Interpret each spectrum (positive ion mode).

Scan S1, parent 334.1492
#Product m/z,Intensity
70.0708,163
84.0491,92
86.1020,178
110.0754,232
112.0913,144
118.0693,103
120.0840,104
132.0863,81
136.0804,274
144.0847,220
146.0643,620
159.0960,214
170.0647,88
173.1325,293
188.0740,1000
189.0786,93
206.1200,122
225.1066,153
Tentative formulas, best first: C18H24NO3S+, score 0.33. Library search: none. Observed at 187 s.

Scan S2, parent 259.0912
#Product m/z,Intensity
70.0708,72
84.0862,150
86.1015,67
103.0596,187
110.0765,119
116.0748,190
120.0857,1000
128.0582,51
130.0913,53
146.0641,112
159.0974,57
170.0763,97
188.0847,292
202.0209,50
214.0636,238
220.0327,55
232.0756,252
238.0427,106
Tentative formulas, best first: C14H15N2OS+, score 0.14. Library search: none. Observed at 192 s.

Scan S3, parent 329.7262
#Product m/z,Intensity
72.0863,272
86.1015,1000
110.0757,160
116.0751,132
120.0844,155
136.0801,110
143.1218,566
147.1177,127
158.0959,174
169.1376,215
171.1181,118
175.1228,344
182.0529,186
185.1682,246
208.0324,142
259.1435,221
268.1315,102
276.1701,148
No confident formula. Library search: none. Observed at 197 s.

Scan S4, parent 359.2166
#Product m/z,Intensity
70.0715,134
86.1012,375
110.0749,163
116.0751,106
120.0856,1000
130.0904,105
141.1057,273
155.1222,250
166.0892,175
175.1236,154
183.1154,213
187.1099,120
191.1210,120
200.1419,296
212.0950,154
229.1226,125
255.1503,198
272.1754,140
No confident formula. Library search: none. Observed at 203 s.

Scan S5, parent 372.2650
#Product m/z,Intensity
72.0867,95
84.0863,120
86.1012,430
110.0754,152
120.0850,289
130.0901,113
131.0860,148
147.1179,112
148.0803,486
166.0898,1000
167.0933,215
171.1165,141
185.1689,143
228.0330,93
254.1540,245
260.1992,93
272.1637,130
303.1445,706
No confident formula. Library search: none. Observed at 225 s.

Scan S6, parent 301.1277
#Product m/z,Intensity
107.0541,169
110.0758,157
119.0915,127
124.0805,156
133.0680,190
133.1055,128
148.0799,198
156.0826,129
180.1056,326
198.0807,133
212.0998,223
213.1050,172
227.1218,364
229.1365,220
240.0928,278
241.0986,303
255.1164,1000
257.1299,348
No confident formula. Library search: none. Observed at 255 s.

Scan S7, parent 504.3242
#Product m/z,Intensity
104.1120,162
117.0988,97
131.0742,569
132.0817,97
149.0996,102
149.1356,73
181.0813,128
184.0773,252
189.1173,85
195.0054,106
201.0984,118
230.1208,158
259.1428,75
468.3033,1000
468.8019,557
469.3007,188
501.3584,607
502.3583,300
Neutral losses: 2 H2O to 468.3033. No confident formula. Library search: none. Observed at 399 s.

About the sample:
Organism: Mus musculus
MS platform: impact
This injection: extract: 50% methanol; health: healthy; treatment: uninfected control; method: LC-MS C18 positive ESI, maXis Impact; time: day 21 post-infection; material: feces; latitude and longitude as deposited: 32.84 N, 117.26 W; infection phase: post
Accession: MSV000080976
